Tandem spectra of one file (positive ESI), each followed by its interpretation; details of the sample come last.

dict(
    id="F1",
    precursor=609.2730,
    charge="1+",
    peaks={307.1259: 100, 325.1364: 54, 136.0368: (28, "C5H7NNaO2+"), 197.1281: (27, "C10H17N2O2+"), 180.0633: (25, "C7H11NNaO3+"), 135.0412: (16, "C6H8NaO2+"), 290.1242: 16, 195.0742: (12, "C7H12N2NaO3+"), 285.1434: 10, 225.1227: (10, "C11H17N2O3+"), 158.0811: (7, "C7H12NO3+"), 178.0475: (7, "C7H9NNaO3+"), 128.0691: 6, 170.0817: (6, "C8H12NO3+")}
)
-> Likely formula C26H42N4O11 ([M+Na]+, ion C26H42N4NaO11+). Estimated probability 0.78. Eluted at 3.0 min.
Structure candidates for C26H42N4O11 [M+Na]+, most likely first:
CC(=O)NC(CCCN(O)C(=O)C=C(C)CCOC(=O)C(CCCN(O)C(=O)C=C(C)CCO)NC(C)=O)C(=O)O (in silico) 0.22
not listed 0.78

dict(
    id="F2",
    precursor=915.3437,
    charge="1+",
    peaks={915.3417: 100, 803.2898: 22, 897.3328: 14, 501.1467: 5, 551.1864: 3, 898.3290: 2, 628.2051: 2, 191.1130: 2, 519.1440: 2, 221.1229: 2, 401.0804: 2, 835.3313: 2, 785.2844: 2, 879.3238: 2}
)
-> Mass differences fit H2O to 897.3328. Eluted at 3.1 min.

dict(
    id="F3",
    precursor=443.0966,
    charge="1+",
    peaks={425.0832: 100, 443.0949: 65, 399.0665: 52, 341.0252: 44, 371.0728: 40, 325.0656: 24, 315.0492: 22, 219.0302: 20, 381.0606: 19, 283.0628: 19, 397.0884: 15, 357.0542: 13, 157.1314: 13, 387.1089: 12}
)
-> Ion formula probably C22H19O10+. This scan alone may not settle the call. Eluted at 3.1 min.

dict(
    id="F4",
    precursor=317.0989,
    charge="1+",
    peaks={299.0882: (100, "C15H16NaO5+ (loss of H2O)"), 187.0862: 19, 215.0528: (14, "C7H12NaO6+"), 97.0620: (14, "C4H10NaO+"), 298.2528: 12, 81.0685: 10, 232.1315: 5, 87.0995: 5, 186.0536: 5, 255.1664: 5, 119.0843: 4, 231.1426: 3}
)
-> Ion formula probably C15H18NaO6+. Estimated probability 0.79. Eluted at 3.1 min.

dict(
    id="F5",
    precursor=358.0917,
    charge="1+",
    peaks={44.0487: (100, "C2H6N+"), 185.0605: (98, "C12H9O2+"), 69.0323: (96, "C4H5O+"), 243.0631: (80, "C14H11O4+"), 123.0448: (76, "C7H7O2+"), 135.0449: (73, "C8H7O2+"), 177.0526: 67, 225.0547: (67, "C14H9O3+"), 201.0192: 66, 151.0395: (64, "C8H7O3+"), 238.0874: (62, "C15H12NO2+"), 227.0676: 61, 284.0895: (61, "C16H14NO4+ (loss of C2H2O3)"), 85.0270: 58}
)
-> Composition C18H16NO7+; not identified further. This scan alone may not settle the call. Estimated probability 0.96. Eluted at 3.2 min.

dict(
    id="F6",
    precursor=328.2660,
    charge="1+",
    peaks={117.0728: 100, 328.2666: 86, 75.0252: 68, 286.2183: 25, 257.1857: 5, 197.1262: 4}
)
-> Mass differences fit C3H6 to 286.2183. Candidate ion formulas, none certain: C19H38NOS+ 0.35. Eluted at 3.3 min.

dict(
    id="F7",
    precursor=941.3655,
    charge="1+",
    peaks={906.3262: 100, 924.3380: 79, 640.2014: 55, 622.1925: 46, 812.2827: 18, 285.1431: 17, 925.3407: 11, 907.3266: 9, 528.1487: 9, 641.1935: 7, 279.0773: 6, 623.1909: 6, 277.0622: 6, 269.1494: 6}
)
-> Mass differences fit NH3 to 924.3380, H2O + NH3 to 906.3262. Eluted at 3.4 min.

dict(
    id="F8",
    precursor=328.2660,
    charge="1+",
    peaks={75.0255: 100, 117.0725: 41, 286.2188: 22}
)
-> Mass differences fit C3H6 to 286.2188. Candidate ion formulas, none certain: C19H38NOS+ 0.36. Eluted at 3.6 min.

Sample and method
Species: Penicillium atrosanguineum
Mass spectrometer: 6545 Q-TOF LC/MS
Preparation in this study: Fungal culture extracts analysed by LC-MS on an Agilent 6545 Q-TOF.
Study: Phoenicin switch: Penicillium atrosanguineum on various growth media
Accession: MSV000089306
